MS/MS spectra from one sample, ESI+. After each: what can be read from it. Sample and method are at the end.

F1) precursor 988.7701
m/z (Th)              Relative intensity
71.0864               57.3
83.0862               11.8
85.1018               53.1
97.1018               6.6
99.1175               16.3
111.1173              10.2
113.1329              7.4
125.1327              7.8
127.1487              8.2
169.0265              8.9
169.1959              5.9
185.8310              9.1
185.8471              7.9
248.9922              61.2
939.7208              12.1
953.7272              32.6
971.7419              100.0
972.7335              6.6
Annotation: Fragments with one fitting formula: 169.1959 C12H25+, 127.1487 C9H19+, 125.1327 C9H17+, 113.1329 C8H17+, 111.1173 C8H15+, 99.1175 C7H15+, 97.1018 C7H13+, 85.1018 C6H13+, 83.0862 C6H11+, 71.0864 C5H11+. Retention 1669 s.

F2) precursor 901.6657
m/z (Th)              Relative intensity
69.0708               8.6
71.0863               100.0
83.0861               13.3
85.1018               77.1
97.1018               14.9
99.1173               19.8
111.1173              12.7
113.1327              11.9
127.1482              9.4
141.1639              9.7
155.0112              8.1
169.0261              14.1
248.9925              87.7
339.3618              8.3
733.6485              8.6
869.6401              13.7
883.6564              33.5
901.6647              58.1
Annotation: Tentatively PGP-Me, COP(=O)(O)OCC(O)COP(=O)(O)OCC(COCCC(C)CCCC(C)CCCC(C)CCCC(C)C)OCCC(C)CCCC(C)CCCC(C)CCCC(C)C or a related isomer (C47H98O11P2, [M+H]+). Retention 1671 s.
Assigned peaks: 901.6647 = C47H99O11P2+ (precursor) | 733.6485 = C43H90O6P+ | 169.0261 = C4H10O5P+ | 155.0112 = C3H8O5P+ | 141.1639 = C10H21+ | 127.1482 = C9H19+ | 113.1327 = C8H17+ | 111.1173 = C8H15+ | 99.1173 = C7H15+ | 97.1018 = C7H13+ | 85.1018 = C6H13+ | 83.0861 = C6H11+ | 71.0863 = C5H11+ | 69.0708 = C5H9+
Candidates for C47H98O11P2 [M+H]+, with the chance of each: PGP-Me, COP(=O)(O)OCC(O)COP(=O)(O)OCC(COCCC(C)CCCC(C)CCCC(C)CCCC(C)C)OCCC(C)CCCC(C)CCCC(C)CCCC(C)C (54%) | none of these (46%)

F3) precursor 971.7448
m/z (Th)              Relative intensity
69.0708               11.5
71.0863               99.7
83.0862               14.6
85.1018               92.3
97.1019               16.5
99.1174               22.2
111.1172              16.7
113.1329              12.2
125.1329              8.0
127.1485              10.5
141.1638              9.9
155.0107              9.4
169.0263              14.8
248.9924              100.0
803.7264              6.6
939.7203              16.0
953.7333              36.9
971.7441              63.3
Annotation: Mass differences fit CH4O to 939.7203. Fragments with one fitting formula: 127.1485 C9H19+, 125.1329 C9H17+, 113.1329 C8H17+, 111.1172 C8H15+, 99.1174 C7H15+, 97.1019 C7H13+, 85.1018 C6H13+, 83.0862 C6H11+, 71.0863 C5H11+. Retention 1677 s.

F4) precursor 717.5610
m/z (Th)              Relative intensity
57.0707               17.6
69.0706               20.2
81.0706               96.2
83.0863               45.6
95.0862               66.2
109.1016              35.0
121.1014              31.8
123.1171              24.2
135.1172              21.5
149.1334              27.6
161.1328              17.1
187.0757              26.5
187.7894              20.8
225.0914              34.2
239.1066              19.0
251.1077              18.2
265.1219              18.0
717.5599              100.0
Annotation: C51H73O2+; most likely C51H72O2 as [M+H]+. No structure assigned. Likely class: Prenol lipids. Retention 1674 s.
Assigned peaks: 717.5599 = C51H73O2+ (precursor) | 251.1077 = C17H15O2+ | 225.0914 = C15H13O2+ | 187.0757 = C12H11O2+ | 161.1328 = C12H17+ | 149.1334 = C11H17+ | 135.1172 = C10H15+ | 123.1171 = C9H15+ | 121.1014 = C9H13+ | 109.1016 = C8H13+ | 95.0862 = C7H11+ | 83.0863 = C6H11+ | 81.0706 = C6H9+ | 69.0706 = C5H9+ | 57.0707 = C4H9+
Candidates for C51H72O2 [M+H]+, with the chance of each: MK-8, CC(C)=CCCC(C)=CCCC(C)=CCCC(C)=CCCC(C)=CCCC(C)=CCCC(C)=CCCC(C)=CCC1=C(C)C(=O)c2ccccc2C1=O (10%) | CCC(C)=CCCC(C)=CCCC(C)=CCCC(C)=CCCC(C)=CCCC(C)=CCCC(C)=CCCC(C)=CCC1=CC(=O)c2ccccc2C1=O (10%) | none of these (80%)

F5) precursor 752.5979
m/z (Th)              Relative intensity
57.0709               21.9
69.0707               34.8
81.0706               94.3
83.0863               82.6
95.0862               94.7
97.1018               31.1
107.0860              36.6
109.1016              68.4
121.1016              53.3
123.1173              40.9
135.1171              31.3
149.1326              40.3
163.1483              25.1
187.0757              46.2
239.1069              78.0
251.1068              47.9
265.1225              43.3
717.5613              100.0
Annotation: C51H78NO3+; most likely C51H74O3 as [M+NH4]+. No structure assigned. Retention 1668 s.
Assigned peaks: 239.1069 = C16H15O2+ | 187.0757 = C12H11O2+ | 163.1483 = C12H19+ | 149.1326 = C11H17+ | 135.1171 = C10H15+ | 123.1173 = C9H15+ | 121.1016 = C9H13+ | 109.1016 = C8H13+ | 107.0860 = C8H11+ | 97.1018 = C7H13+ | 95.0862 = C7H11+ | 83.0863 = C6H11+ | 81.0706 = C6H9+ | 69.0707 = C5H9+ | 57.0709 = C4H9+

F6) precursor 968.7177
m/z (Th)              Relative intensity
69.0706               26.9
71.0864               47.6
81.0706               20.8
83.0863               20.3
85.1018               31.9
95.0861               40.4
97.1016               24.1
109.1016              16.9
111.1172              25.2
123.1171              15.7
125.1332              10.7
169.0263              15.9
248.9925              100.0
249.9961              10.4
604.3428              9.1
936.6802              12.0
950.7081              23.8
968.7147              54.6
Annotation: Fragments with one fitting formula: 125.1332 C9H17+, 123.1171 C9H15+, 111.1172 C8H15+, 109.1016 C8H13+, 97.1016 C7H13+, 95.0861 C7H11+, 85.1018 C6H13+, 83.0863 C6H11+, 81.0706 C6H9+, 69.0706 C5H9+. Retention 1674 s.

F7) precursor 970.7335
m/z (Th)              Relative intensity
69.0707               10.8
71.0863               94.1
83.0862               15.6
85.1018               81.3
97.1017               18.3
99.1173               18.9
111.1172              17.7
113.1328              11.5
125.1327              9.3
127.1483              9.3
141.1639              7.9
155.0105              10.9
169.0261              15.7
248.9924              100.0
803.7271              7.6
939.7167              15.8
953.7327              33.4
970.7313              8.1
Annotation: Fragments with one fitting formula: 127.1483 C9H19+, 125.1327 C9H17+, 113.1328 C8H17+, 111.1172 C8H15+, 99.1173 C7H15+, 97.1017 C7H13+, 85.1018 C6H13+, 83.0862 C6H11+, 71.0863 C5H11+. Retention 1673 s.

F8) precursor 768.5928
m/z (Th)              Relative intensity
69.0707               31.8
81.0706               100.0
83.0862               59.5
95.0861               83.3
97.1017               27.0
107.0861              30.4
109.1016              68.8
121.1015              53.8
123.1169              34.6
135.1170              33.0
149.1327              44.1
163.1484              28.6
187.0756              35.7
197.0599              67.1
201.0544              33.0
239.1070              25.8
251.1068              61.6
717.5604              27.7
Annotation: C51H78NO4+; most likely C51H74O4 as [M+NH4]+. No structure assigned. Retention 1672 s.
Assigned peaks: 239.1070 = C16H15O2+ | 197.0599 = C13H9O2+ | 187.0756 = C12H11O2+ | 163.1484 = C12H19+ | 149.1327 = C11H17+ | 135.1170 = C10H15+ | 123.1169 = C9H15+ | 121.1015 = C9H13+ | 109.1016 = C8H13+ | 107.0861 = C8H11+ | 97.1017 = C7H13+ | 95.0861 = C7H11+ | 83.0862 = C6H11+ | 81.0706 = C6H9+ | 69.0707 = C5H9+

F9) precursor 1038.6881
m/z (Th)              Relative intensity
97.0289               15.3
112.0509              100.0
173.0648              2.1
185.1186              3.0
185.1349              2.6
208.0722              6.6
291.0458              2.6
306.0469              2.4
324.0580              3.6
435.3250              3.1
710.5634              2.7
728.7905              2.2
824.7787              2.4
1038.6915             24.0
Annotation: Tentatively CDP-2,3-bis-O-(phytanyl)-glycerol, CC(C)CCCC(C)CCCC(C)CCCC(C)CCOCC(COP(=O)(O)OP(=O)(O)OCC1OC(n2ccc(N)nc2=O)C(O)C1O)OCCC(C)CCCC(C)CCCC(C)CCCC(C)C or a related isomer (C52H101N3O13P2, [M+H]+). Retention 1670 s.
Assigned peaks: 1038.6915 = C52H102N3O13P2+ (precursor) | 208.0722 = C9H10N3O3+ | 112.0509 = C4H6N3O+ | 97.0289 = C5H5O2+
Candidates for C52H101N3O13P2 [M+H]+, with the chance of each: CDP-2,3-bis-O-(phytanyl)-glycerol, CC(C)CCCC(C)CCCC(C)CCCC(C)CCOCC(COP(=O)(O)OP(=O)(O)OCC1OC(n2ccc(N)nc2=O)C(O)C1O)OCCC(C)CCCC(C)CCCC(C)CCCC(C)C (35%) | none of these (65%)

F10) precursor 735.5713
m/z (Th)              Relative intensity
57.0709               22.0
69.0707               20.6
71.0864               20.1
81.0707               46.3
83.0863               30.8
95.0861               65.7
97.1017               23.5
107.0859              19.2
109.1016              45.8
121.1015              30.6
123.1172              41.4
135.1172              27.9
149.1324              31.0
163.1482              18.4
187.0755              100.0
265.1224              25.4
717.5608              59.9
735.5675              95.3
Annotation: Fragments with one fitting formula: 135.1172 C10H15+, 123.1172 C9H15+, 121.1015 C9H13+, 109.1016 C8H13+, 107.0859 C8H11+, 97.1017 C7H13+, 95.0861 C7H11+, 83.0863 C6H11+, 81.0707 C6H9+, 69.0707 C5H9+. Retention 1672 s.

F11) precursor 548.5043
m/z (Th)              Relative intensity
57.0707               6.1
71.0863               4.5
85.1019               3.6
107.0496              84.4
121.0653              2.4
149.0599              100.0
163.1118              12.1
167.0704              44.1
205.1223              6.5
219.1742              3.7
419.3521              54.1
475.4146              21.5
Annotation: Likely Irganox 1076, CCCCCCCCCCCCCCCCCCOC(=O)CCc1cc(C(C)(C)C)c(O)c(C(C)(C)C)c1 or a close isomer (C35H62O3, [M+NH4]+). Retention 1672 s.
Assigned peaks: 167.0704 = C9H11O3+ | 163.1118 = C11H15O+ | 149.0599 = C9H9O2+ | 107.0496 = C7H7O+ | 71.0863 = C5H11+ | 57.0707 = C4H9+
Candidates for C35H62O3 [M+NH4]+, with the chance of each: Irganox 1076, CCCCCCCCCCCCCCCCCCOC(=O)CCc1cc(C(C)(C)C)c(O)c(C(C)(C)C)c1 (73%) | octadecyl 3-(2,3-ditert-butyl-4-hydroxyphenyl)propanoate, CCCCCCCCCCCCCCCCCCOC(=O)CCc1ccc(O)c(C(C)(C)C)c1C(C)(C)C (5%) | none of these (22%)

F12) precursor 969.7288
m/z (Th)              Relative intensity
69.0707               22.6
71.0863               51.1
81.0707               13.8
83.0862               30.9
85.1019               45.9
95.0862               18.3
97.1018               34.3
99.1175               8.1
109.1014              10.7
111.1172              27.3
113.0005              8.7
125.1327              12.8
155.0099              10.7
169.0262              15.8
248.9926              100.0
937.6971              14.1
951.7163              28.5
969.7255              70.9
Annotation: Fragments with one fitting formula: 125.1327 C9H17+, 111.1172 C8H15+, 109.1014 C8H13+, 99.1175 C7H15+, 97.1018 C7H13+, 95.0862 C7H11+, 85.1019 C6H13+, 83.0862 C6H11+, 81.0707 C6H9+, 71.0863 C5H11+, 69.0707 C5H9+. Retention 1672 s.

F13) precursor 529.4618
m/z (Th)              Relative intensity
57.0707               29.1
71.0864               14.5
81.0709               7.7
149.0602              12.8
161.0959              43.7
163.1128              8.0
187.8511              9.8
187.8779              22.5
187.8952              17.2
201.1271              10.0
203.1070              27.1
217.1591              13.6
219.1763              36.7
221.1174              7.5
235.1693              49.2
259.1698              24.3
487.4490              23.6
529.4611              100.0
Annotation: Best ion formula, uncertain: C35H61O3+. Retention 1671 s.
Assigned peaks: 529.4611 = C35H61O3+ (precursor) | 259.1698 = C17H23O2+ | 221.1174 = C13H17O3+ | 219.1763 = C15H23O+ | 217.1591 = C15H21O+ | 203.1070 = C13H15O2+ | 163.1128 = C11H15O+ | 161.0959 = C11H13O+ | 149.0602 = C9H9O2+ | 81.0709 = C6H9+ | 71.0864 = C5H11+ | 57.0707 = C4H9+
Candidates for C35H62O4 [M+H-H2O]+, with the chance of each: CCCCCCCCCCCCCCCCCCOC(=O)CC(O)c1cc(C(C)(C)C)c(O)c(C(C)(C)C)c1 (30%) | none of these (70%)

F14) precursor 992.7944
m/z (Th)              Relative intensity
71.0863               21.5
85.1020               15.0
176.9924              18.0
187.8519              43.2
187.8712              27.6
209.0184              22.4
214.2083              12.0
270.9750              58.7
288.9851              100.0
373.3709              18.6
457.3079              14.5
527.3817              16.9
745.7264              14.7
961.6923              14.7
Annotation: Fragments with one fitting formula: 85.1020 C6H13+, 71.0863 C5H11+. Retention 1669 s.

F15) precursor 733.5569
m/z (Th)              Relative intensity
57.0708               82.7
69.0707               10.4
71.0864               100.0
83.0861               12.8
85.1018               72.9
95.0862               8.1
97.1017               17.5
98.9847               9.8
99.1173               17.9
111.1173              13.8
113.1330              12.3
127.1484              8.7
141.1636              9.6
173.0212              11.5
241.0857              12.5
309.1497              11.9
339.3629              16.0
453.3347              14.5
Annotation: Fragments with one fitting formula: 127.1484 C9H19+, 113.1330 C8H17+, 111.1173 C8H15+, 99.1173 C7H15+, 97.1017 C7H13+, 95.0862 C7H11+, 85.1018 C6H13+, 83.0861 C6H11+, 69.0707 C5H9+. Retention 1667 s.

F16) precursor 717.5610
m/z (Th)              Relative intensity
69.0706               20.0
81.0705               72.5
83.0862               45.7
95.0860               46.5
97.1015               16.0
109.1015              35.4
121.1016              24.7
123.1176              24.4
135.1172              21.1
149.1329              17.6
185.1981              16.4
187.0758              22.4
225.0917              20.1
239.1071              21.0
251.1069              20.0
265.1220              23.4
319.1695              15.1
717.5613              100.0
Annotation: C51H73O2+; most likely C51H72O2 as [M+H]+. No structure assigned. Likely class: Prenol lipids. Retention 1667 s.
Assigned peaks: 717.5613 = C51H73O2+ (precursor) | 251.1069 = C17H15O2+ | 239.1071 = C16H15O2+ | 225.0917 = C15H13O2+ | 187.0758 = C12H11O2+ | 149.1329 = C11H17+ | 135.1172 = C10H15+ | 123.1176 = C9H15+ | 121.1016 = C9H13+ | 109.1015 = C8H13+ | 97.1015 = C7H13+ | 95.0860 = C7H11+ | 83.0862 = C6H11+ | 81.0705 = C6H9+ | 69.0706 = C5H9+
Candidates for C51H72O2 [M+H]+, with the chance of each: MK-8, CC(C)=CCCC(C)=CCCC(C)=CCCC(C)=CCCC(C)=CCCC(C)=CCCC(C)=CCCC(C)=CCC1=C(C)C(=O)c2ccccc2C1=O (10%) | CCC(C)=CCCC(C)=CCCC(C)=CCCC(C)=CCCC(C)=CCCC(C)=CCCC(C)=CCCC(C)=CCC1=CC(=O)c2ccccc2C1=O (10%) | none of these (80%)

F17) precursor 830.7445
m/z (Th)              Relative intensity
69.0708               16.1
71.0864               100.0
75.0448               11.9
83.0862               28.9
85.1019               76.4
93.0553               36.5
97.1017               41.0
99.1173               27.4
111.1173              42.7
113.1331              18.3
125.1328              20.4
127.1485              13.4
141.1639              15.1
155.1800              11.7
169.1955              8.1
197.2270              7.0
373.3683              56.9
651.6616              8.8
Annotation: Fragments with one fitting formula: 169.1955 C12H25+, 155.1800 C11H23+, 127.1485 C9H19+, 125.1328 C9H17+, 113.1331 C8H17+, 111.1173 C8H15+, 99.1173 C7H15+, 97.1017 C7H13+, 93.0553 C3H9O3+, 85.1019 C6H13+, 83.0862 C6H11+, 75.0448 C3H7O2+. Retention 1675 s.

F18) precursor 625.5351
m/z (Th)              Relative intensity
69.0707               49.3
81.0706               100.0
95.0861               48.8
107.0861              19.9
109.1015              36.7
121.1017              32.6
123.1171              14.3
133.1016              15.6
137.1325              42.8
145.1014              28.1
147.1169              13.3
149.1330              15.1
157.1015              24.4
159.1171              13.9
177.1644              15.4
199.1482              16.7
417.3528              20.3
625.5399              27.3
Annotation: Best ion formula, uncertain: C45H69O+. Retention 1666 s.
Assigned peaks: 625.5399 = C45H69O+ (precursor) | 417.3528 = C31H45+ | 199.1482 = C15H19+ | 177.1644 = C13H21+ | 159.1171 = C12H15+ | 157.1015 = C12H13+ | 149.1330 = C11H17+ | 147.1169 = C11H15+ | 145.1014 = C11H13+ | 137.1325 = C10H17+ | 133.1016 = C10H13+ | 123.1171 = C9H15+ | 121.1017 = C9H13+ | 109.1015 = C8H13+ | 107.0861 = C8H11+ | 95.0861 = C7H11+ | 81.0706 = C6H9+ | 69.0707 = C5H9+

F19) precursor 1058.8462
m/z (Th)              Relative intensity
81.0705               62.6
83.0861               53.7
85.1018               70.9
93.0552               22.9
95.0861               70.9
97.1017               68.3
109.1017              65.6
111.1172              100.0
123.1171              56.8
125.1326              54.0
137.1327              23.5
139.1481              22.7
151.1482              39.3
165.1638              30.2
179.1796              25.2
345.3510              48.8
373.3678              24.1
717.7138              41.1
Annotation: Fragments with one fitting formula: 137.1327 C10H17+, 125.1326 C9H17+, 123.1171 C9H15+, 111.1172 C8H15+, 109.1017 C8H13+, 97.1017 C7H13+, 95.0861 C7H11+, 93.0552 C3H9O3+, 85.1018 C6H13+, 83.0861 C6H11+, 81.0705 C6H9+. Retention 1669 s.

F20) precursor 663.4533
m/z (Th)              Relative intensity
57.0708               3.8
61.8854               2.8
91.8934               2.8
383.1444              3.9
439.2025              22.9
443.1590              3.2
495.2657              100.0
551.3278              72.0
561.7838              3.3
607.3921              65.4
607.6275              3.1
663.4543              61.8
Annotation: [M+H]+ of C42H63O4P, probably Tris(2,4-di-tert-butylphenyl)phosphate, CC(C)(C)c1ccc(OP(=O)(Oc2ccc(C(C)(C)C)cc2C(C)(C)C)Oc2ccc(C(C)(C)C)cc2C(C)(C)C)c(C(C)(C)C)c1. Retention 1671 s.

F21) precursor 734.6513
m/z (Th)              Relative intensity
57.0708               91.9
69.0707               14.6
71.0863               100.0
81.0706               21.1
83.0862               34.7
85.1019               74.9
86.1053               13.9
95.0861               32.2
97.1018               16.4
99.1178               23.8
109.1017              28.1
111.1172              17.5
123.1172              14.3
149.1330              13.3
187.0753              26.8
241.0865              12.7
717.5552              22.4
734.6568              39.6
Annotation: C43H90O6P+; most likely C43H89O6P as [M+H]+. No structure assigned. What was isolated is the M+1 isotope of that ion. Retention 1668 s.

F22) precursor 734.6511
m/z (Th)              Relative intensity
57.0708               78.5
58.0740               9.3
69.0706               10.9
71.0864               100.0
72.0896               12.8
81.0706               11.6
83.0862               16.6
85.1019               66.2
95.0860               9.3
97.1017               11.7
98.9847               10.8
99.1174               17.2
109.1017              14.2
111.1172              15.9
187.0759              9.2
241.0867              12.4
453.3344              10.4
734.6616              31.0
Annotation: C43H90O6P+; most likely C43H89O6P as [M+H]+. No structure assigned. What was isolated is the M+1 isotope of that ion. Retention 1676 s.

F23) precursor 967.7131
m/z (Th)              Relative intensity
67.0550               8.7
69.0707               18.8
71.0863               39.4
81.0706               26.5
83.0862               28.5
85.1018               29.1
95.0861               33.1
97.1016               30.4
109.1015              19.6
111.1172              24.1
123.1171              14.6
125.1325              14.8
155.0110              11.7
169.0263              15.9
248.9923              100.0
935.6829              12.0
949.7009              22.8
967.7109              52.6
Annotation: Fragments with one fitting formula: 123.1171 C9H15+, 111.1172 C8H15+, 109.1015 C8H13+, 97.1016 C7H13+, 95.0861 C7H11+, 85.1018 C6H13+, 83.0862 C6H11+, 81.0706 C6H9+, 71.0863 C5H11+, 69.0707 C5H9+, 67.0550 C5H7+. Retention 1671 s.

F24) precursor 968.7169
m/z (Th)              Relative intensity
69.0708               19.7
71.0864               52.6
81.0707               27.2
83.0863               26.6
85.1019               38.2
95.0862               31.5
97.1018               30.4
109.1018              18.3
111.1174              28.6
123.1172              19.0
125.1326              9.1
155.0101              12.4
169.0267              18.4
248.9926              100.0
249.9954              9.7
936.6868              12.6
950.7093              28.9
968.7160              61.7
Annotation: Mass differences fit H2O to 950.7093. Fragments with one fitting formula: 125.1326 C9H17+, 123.1172 C9H15+, 111.1174 C8H15+, 109.1018 C8H13+, 97.1018 C7H13+, 95.0862 C7H11+, 85.1019 C6H13+, 83.0863 C6H11+, 81.0707 C6H9+. Retention 1667 s.

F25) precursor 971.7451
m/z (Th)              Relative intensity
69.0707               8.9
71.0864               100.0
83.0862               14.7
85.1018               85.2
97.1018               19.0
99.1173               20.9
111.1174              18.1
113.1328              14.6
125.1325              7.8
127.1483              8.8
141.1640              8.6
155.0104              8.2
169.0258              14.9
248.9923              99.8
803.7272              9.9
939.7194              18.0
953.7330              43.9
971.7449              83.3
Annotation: Fragments with one fitting formula: 141.1640 C10H21+, 127.1483 C9H19+, 113.1328 C8H17+, 111.1174 C8H15+, 99.1173 C7H15+, 97.1018 C7H13+, 85.1018 C6H13+, 83.0862 C6H11+, 71.0864 C5H11+. Retention 1669 s.

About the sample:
Sample origin: Halapricum desulfurican
Mass spectrometer: Q Exactive
Strain: HSR12-1
Material: archaeal cells, intact polar lipids
Dataset: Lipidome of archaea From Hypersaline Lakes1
